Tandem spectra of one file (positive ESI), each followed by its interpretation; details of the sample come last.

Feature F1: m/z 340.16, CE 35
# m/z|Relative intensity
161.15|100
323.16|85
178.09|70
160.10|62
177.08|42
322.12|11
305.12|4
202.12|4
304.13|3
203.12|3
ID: Best ion formula, uncertain: C16H23N2O6+. The selected precursor is its M+1 isotope peak. Retention 7.2 min.

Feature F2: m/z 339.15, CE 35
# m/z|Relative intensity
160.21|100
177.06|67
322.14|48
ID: Ion formula C16H23N2O6+; adduct and structure open. A better scan would help confirm this. Retention 7.2 min.

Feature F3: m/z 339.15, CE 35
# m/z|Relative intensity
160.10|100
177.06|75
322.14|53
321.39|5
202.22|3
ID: Likely formula C16H22N2O6 ([M+H]+, ion C16H23N2O6+). A better scan would help confirm this. Retention 7.3 min.
Candidates for C16H22N2O6 [M+H]+, with the chance of each: 8% NCCc1c[nH]c2ccc(OC3OC(CO)C(O)C(O)C3O)cc12 (in silico); 3% NCCc1cn(C2CC(O)C(O)C(O)(CO)O2)c2ccc(O)cc12; 89% none of these

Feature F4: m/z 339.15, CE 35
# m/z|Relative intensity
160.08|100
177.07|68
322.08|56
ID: Ion formula C16H23N2O6+; adduct and structure open. A better scan would help confirm this. Retention 7.3 min.

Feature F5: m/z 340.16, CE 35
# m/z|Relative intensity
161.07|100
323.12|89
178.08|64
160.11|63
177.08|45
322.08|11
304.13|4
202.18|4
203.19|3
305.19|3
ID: Likely formula C16H22N2O6 ([M+H]+, ion C16H23N2O6+). The selected precursor is its M+1 isotope peak. Retention 7.3 min.

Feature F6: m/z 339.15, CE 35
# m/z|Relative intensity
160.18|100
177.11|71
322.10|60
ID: Ion formula C16H23N2O6+; adduct and structure open. A better scan would help confirm this. Retention 7.3 min.

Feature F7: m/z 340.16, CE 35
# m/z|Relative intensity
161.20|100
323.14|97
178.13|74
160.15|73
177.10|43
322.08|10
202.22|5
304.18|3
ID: Best ion formula, uncertain: C16H23N2O6+. The selected precursor is its M+1 isotope peak. Retention 7.3 min.

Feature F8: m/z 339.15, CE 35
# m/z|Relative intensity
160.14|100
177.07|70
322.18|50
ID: Ion formula C16H23N2O6+; adduct and structure open. A better scan would help confirm this. Retention 7.4 min.

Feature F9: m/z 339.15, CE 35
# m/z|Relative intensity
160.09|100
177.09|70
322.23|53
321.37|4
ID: Ion formula C16H23N2O6+; adduct and structure open. A better scan would help confirm this. Retention 7.4 min.

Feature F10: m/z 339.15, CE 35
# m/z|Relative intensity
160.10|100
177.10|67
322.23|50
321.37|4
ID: Ion formula C16H23N2O6+; adduct and structure open. A better scan would help confirm this. Retention 7.4 min.

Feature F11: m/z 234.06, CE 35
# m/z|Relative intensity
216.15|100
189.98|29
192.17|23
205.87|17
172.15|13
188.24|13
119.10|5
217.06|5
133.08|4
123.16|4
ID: Best ion formula, uncertain: C8H12NO7+. Another ion of the same compound would help confirm this. Retention 8.0 min.

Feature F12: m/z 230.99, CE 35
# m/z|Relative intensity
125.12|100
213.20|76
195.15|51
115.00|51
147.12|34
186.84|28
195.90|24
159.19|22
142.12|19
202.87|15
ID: Best ion formula, uncertain: C6H8KO7+. Another ion of the same compound would help confirm this. Retention 8.0 min.

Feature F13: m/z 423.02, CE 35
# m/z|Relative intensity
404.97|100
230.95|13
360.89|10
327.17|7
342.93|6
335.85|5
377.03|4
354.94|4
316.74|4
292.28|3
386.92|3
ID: Likely inorganic or metal-containing ion. Retention 8.0 min.

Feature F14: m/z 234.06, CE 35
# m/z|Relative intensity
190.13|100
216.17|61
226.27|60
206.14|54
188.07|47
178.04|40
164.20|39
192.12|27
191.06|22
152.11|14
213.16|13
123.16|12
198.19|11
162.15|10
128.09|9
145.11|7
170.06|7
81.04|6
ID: Best ion formula, uncertain: C8H12NO7+. Another ion of the same compound would help confirm this. Retention 8.1 min.

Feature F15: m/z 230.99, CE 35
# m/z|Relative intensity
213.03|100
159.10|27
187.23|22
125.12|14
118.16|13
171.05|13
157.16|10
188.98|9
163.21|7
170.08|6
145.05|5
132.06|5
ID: Best ion formula, uncertain: C6H8KO7+. Another ion of the same compound would help confirm this. Retention 8.1 min.

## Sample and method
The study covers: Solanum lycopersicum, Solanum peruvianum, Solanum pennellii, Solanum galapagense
Mass spectrometer: LTQ-FT (Thermo Fisher Scientific)
Sample metadata: organism: Solanum habrochaites; cultivar: LA1777; tissue: fruit
Project: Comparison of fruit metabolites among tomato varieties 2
